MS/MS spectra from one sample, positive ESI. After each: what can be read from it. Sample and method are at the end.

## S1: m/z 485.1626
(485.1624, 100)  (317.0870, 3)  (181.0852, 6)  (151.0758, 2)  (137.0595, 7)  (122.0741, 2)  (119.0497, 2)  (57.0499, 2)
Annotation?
Small ions: 151.0758 C9H11O2+. Collision energy 27.5.

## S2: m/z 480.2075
(449.7300, 10)  (194.2300, 8)  (179.0696, 10)[C10H11O3+]  (155.0703, 32)[C8H11O3+]  (147.0647, 16)[C6H11O4+]  (137.0597, 11)[C8H9O2+]  (133.1011, 14)[C10H13+]  (129.0545, 41)[C6H9O3+]  (123.0441, 11)[C7H7O2+]  (85.0289, 100)[C4H5O2+]  (83.0498, 13)[C5H7O+]  (71.0497, 89)[C4H7O+]  (69.0340, 20)[C4H5O+]  (57.0343, 8)[C3H5O+]
What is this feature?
[M+NH4]+ of C20H30O12; probably Verbasoside, CC1OC(OC2C(O)C(CO)OC(OCCc3ccc(O)c(O)c3)C2O)C(O)C(O)C1O or a near isomer. Collision energy 27.5.
Chance of each structure for C20H30O12 [M+NH4]+: Forsythoside E, CC1OC(OCC2OC(OCCc3ccc(O)c(O)c3)C(O)C(O)C2O)C(O)C(O)C1O, p=0.20 | CC1OC(OC2C(OCCc3ccc(O)c(O)c3)OC(CO)C(O)C2O)C(O)C(O)C1O, p=0.11 | Verbasoside, CC1OC(OC2C(O)C(CO)OC(OCCc3ccc(O)c(O)c3)C2O)C(O)C(O)C1O, p=0.11 | none of these, p=0.58

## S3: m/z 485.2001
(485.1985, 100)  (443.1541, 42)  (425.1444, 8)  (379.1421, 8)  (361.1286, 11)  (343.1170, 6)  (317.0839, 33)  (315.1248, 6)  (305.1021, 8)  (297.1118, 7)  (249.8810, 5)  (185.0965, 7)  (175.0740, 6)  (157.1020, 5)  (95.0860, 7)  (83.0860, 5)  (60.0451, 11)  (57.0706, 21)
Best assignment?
Precursor loses C3H6 to 443.1541. Small ions: 95.0860 C7H11+, 83.0860 C6H11+. Collision energy 27.5.

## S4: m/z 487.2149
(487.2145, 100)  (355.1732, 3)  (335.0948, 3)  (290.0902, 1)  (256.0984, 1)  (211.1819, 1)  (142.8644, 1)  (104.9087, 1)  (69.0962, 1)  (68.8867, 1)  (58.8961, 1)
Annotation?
Best ion formula, uncertain: C21H36NaO11+. Collision energy 27.5.

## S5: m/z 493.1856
(281.1189, 4)  (255.1012, 65)[C16H15O3+]  (249.0909, 6)[C17H13O2+]  (237.0912, 9)[C16H13O2+]  (223.0745, 19)  (209.0951, 5)  (205.0651, 9)[C15H9O+]  (195.0805, 17)[C14H11O+]  (194.0736, 7)  (177.0704, 8)[C14H9+]  (177.0558, 5)[C10H9O3+]  (175.0755, 5)[C11H11O2+]  (167.0853, 7)[C13H11+]  (137.0595, 22)[C8H9O2+]  (131.0494, 5)[C9H7O+]  (121.0651, 5)[C8H9O+]  (119.0495, 4)[C8H7O+]  (107.0495, 100)[C7H7O+]
Annotation?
Ion C28H29O8+, likely [M+H]+ of C28H28O8; structure open. Collision energy 27.5.

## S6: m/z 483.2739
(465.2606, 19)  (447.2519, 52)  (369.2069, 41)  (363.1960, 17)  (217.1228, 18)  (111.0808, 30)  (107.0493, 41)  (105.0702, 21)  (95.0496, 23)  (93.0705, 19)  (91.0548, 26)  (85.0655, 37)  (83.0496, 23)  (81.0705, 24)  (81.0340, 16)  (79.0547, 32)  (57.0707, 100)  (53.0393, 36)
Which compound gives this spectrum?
Small ions: 111.0808 C7H11O+, 107.0493 C7H7O+, 105.0702 C8H9+, 95.0496 C6H7O+, 91.0548 C7H7+, 83.0496 C5H7O+, 81.0340 C5H5O+, 79.0547 C6H7+. Collision energy 27.5.

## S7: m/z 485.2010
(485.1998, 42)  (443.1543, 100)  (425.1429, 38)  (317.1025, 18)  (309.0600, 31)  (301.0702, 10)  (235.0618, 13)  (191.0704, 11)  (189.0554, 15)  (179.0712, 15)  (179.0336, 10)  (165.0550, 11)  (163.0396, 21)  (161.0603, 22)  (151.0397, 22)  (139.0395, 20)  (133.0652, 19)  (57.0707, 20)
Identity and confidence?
Precursor loses C3H6 to 443.1543. Small ions: 139.0395 C7H7O3+. Collision energy 27.5.

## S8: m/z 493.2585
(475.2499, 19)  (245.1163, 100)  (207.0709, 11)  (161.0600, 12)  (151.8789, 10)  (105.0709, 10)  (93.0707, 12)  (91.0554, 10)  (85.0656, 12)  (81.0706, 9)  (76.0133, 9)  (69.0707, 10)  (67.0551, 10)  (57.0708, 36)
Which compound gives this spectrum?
Best ion formula, uncertain: C30H37O6+. Collision energy 27.5.

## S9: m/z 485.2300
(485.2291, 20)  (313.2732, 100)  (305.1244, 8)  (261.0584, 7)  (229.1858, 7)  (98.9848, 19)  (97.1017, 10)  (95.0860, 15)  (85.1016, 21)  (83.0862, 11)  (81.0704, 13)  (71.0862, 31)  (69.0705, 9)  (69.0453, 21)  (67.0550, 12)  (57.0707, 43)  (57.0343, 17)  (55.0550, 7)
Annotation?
Small ions: 97.1017 C7H13+, 95.0860 C7H11+, 85.1016 C6H13+, 83.0862 C6H11+, 81.0704 C6H9+, 71.0862 C5H11+, 69.0453 C3H5N2+. Collision energy 27.5.

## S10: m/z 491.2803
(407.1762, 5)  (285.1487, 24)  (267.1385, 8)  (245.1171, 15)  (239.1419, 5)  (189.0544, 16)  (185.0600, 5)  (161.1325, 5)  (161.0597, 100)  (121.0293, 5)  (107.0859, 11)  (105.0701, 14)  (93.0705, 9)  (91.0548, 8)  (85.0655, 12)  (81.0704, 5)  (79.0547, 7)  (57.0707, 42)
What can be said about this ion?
Small ions: 161.1325 C12H17+, 107.0859 C8H11+, 105.0701 C8H9+, 93.0705 C7H9+, 91.0548 C7H7+, 81.0704 C6H9+, 79.0547 C6H7+. Collision energy 27.5.

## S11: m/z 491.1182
(287.0547, 100)[C15H11O6+]  (187.0605, 6)[C8H11O5+]  (165.0186, 2)  (153.0189, 4)[C7H5O4+]  (127.0391, 7)[C6H7O3+]  (121.0292, 3)  (109.0287, 14)[C6H5O2+]  (99.0447, 2)  (97.0287, 5)[C5H5O2+]  (85.0290, 8)[C4H5O2+]  (81.0341, 21)[C5H5O+]  (69.0342, 15)[C4H5O+]  (53.0394, 3)
Which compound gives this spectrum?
[M+H]+ of C23H22O12; probably kaempferol-O-acetylhexoside, CC(=O)OCC1OC(Oc2c(-c3ccc(O)cc3)oc3cc(O)cc(O)c3c2=O)C(O)C(O)C1O or a near isomer. Likely class: Flavonoids. Collision energy 27.5.
Chance of each structure for C23H22O12 [M+H]+: kaempferol-O-acetylhexoside, CC(=O)OCC1OC(Oc2c(-c3ccc(O)cc3)oc3cc(O)cc(O)c3c2=O)C(O)C(O)C1O, p=0.20 | none of these, p=0.80

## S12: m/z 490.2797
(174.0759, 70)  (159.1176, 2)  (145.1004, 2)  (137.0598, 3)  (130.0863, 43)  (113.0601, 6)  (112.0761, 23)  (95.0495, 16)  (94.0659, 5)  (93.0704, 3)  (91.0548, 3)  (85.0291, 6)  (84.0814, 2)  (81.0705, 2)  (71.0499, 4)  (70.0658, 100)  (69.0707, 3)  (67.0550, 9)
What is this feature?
Small ions: 130.0863 C6H12NO2+, 113.0601 C6H9O2+, 112.0761 C6H10NO+, 95.0495 C6H7O+. Collision energy 27.5.

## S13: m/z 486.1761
(486.1754, 100)[precursor]  (371.1117, 8)  (353.1029, 9)[C20H17O6+ loss of C5H11NO3]  (290.1015, 8)  (281.0825, 9)  (262.1075, 21)[C14H16NO4+]  (178.0622, 15)[C10H10O3+•]  (177.0544, 45)[C10H9O3+]  (175.0393, 11)[C10H7O3+]  (165.0547, 7)[C9H9O3+]  (149.0600, 10)[C9H9O2+]  (147.0441, 46)[C9H7O2+]  (131.0492, 8)[C9H7O+]  (111.0444, 18)[C6H7O2+]  (106.0416, 10)[C7H6O+•]  (83.0497, 31)[C5H7O+]  (70.0658, 13)[C4H8N+]  (68.0264, 17)
Annotation?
Ion C25H28NO9+, likely [M+H]+ of C25H27NO9; structure open. Collision energy 27.5.

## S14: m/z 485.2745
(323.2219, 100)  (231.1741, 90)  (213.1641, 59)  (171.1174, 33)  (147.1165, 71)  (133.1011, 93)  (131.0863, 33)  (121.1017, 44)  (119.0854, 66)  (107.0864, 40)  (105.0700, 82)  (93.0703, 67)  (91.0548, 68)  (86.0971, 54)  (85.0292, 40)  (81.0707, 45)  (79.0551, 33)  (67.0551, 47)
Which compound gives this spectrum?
Precursor loses C6H10O5 to 323.2219. Small ions: 171.1174 C13H15+, 147.1165 C11H15+, 133.1011 C10H13+, 121.1017 C9H13+, 119.0854 C9H11+, 105.0700 C8H9+, 93.0703 C7H9+, 91.0548 C7H7+. Collision energy 27.5.

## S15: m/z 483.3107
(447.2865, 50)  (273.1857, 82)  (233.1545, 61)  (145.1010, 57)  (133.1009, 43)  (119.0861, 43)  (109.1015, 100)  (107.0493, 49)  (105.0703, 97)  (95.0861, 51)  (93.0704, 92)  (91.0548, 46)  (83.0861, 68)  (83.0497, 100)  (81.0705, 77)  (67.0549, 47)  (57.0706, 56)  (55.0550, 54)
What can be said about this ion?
Small ions: 145.1010 C11H13+, 133.1009 C10H13+, 119.0861 C9H11+, 109.1015 C8H13+, 107.0493 C7H7O+, 105.0703 C8H9+, 95.0861 C7H11+, 93.0704 C7H9+, 91.0548 C7H7+, 83.0861 C6H11+, 83.0497 C5H7O+, 81.0705 C6H9+. Collision energy 27.5.

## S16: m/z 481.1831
(481.1827, 100)[precursor]  (451.1729, 19)[C24H28NaO7+ loss of CH2O]  (397.0017, 3)  (388.7067, 3)  (186.9496, 2)[C3NaO8+]  (137.0600, 4)[C8H9O2+]  (57.0707, 3)[C4H9+]  (56.9655, 3)
What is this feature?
Ion C25H30NaO8+, likely [M+Na]+ of C25H30O8; structure open. Collision energy 27.5.

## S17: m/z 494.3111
(494.3109, 20)[precursor]  (476.2986, 7)  (330.2627, 16)  (312.2508, 10)  (295.2251, 10)  (294.2433, 14)[C18H32NO2+]  (277.2152, 6)  (165.0545, 14)[C9H9O3+]  (147.0440, 62)[C9H7O2+]  (121.1015, 7)[C9H13+]  (119.0494, 12)[C8H7O+]  (95.0859, 13)[C7H11+]  (93.0703, 8)[C7H9+]  (91.0547, 7)[C7H7+]  (81.0705, 13)[C6H9+]  (79.0548, 5)[C6H7+]  (67.0549, 10)[C5H7+]  (60.0452, 100)[C2H6NO+]
What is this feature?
Ion C27H44NO7+, likely [M+H]+ of C27H43NO7; structure open. Likely class: Cinnamic acids and derivatives. Collision energy 27.5.

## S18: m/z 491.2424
(491.2413, 30)[precursor]  (473.2304, 6)  (407.1842, 10)  (392.1615, 7)  (391.1533, 8)[C24H23O5+ loss of C6H12O]  (389.1742, 11)[C25H25O4+ loss of C5H10O2]  (373.1432, 6)[C24H21O4+ loss of C6H14O2]  (307.0968, 12)[C19H15O4+ loss of C11H20O2]  (305.1177, 11)[C20H17O3+ loss of C10H18O3]  (247.1322, 10)[C15H19O3+]  (246.1248, 33)[C15H18O3+•]  (245.1177, 12)[C15H17O3+]  (203.0704, 12)[C12H11O3+]  (189.0544, 13)[C11H9O3+]  (162.0669, 16)[C10H10O2+•]  (161.0599, 51)[C10H9O2+]  (85.0654, 32)[C5H9O+]  (57.0706, 100)[C4H9+]
What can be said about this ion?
Best ion formula, uncertain: C30H35O6+. Collision energy 27.5.

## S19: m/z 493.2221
(287.1279, 11)[C17H19O4+]  (285.1126, 6)[C17H17O4+]  (255.1015, 4)  (227.1071, 5)[C15H15O2+]  (195.0806, 5)[C14H11O+]  (189.0909, 4)[C12H13O2+]  (175.0757, 3)  (165.0700, 3)  (163.0752, 14)[C10H11O2+]  (161.0594, 4)[C10H9O2+]  (151.0754, 25)[C9H11O2+]  (137.0597, 100)[C8H9O2+]  (131.0485, 6)[C9H7O+]  (122.0364, 10)[C7H6O2+•]  (119.0494, 5)[C8H7O+]  (103.0546, 5)[C8H7+]  (94.0419, 4)  (91.0546, 9)[C7H7+]
Annotation?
Best ion formula, uncertain: C29H33O7+. Collision energy 27.5.

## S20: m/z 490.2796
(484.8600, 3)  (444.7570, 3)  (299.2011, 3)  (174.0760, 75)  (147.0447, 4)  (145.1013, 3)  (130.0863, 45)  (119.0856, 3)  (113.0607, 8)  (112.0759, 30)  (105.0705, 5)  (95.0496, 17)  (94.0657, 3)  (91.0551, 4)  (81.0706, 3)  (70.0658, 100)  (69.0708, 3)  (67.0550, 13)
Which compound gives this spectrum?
Small ions: 130.0863 C6H12NO2+, 112.0759 C6H10NO+, 95.0496 C6H7O+. Collision energy 27.5.

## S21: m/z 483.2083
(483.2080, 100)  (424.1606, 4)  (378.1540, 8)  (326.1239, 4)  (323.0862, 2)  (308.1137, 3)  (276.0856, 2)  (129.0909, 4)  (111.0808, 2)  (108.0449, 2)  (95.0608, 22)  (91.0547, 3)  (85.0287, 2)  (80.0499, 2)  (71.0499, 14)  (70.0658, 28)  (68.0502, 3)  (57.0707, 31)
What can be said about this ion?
Small ions: 129.0909 C7H13O2+, 111.0808 C7H11O+, 108.0449 C6H6NO+, 95.0608 C5H7N2+, 91.0547 C7H7+, 85.0287 C4H5O2+, 80.0499 C5H6N+. Collision energy 27.5.

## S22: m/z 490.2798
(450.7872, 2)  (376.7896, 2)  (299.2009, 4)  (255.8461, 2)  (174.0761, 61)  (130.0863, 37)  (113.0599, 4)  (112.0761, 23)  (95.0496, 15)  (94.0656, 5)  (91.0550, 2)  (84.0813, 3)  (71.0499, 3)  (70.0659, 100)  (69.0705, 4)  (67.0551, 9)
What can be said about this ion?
Small ions: 174.0761 C7H12NO4+, 130.0863 C6H12NO2+, 112.0761 C6H10NO+, 95.0496 C6H7O+. Collision energy 27.5.

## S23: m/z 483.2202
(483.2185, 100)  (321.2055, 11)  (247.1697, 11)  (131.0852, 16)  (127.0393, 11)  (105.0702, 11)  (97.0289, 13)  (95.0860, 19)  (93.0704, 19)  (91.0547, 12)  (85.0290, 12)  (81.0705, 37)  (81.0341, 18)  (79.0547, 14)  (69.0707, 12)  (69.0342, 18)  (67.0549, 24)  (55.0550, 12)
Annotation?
Small ions: 131.0852 C10H11+, 127.0393 C6H7O3+, 105.0702 C8H9+, 97.0289 C5H5O2+, 95.0860 C7H11+, 93.0704 C7H9+, 91.0547 C7H7+, 85.0290 C4H5O2+, 81.0341 C5H5O+, 79.0547 C6H7+. Collision energy 27.5.

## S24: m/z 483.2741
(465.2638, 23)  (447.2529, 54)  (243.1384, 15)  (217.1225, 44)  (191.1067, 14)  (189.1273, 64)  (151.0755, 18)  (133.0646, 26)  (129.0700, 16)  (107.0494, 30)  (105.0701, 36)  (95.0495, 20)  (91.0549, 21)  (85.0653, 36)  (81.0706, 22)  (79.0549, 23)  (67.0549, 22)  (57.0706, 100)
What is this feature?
Precursor loses H2O to 465.2638, 2 H2O to 447.2529. Small ions: 129.0700 C10H9+, 107.0494 C7H7O+, 105.0701 C8H9+, 95.0495 C6H7O+, 91.0549 C7H7+, 85.0653 C5H9O+, 79.0549 C6H7+. Collision energy 27.5.

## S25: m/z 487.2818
(487.2806, 47)[precursor]  (310.1411, 24)  (292.2128, 7)  (269.1146, 100)[C15H18NaO3+]  (241.1574, 8)[C15H22NaO+]  (205.1322, 5)  (143.8695, 6)  (119.0850, 6)[C9H11+]  (108.9200, 5)  (52.9814, 4)
Which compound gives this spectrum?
Best ion formula, uncertain: C30H40NaO4+. Collision energy 27.5.

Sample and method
Species named by the depositors: Ginkgo biloba
Mass spectrometer: Q Exactive
Study: Reference metabolome of Ginkgo biloba, several tissues, redundant spectra removed
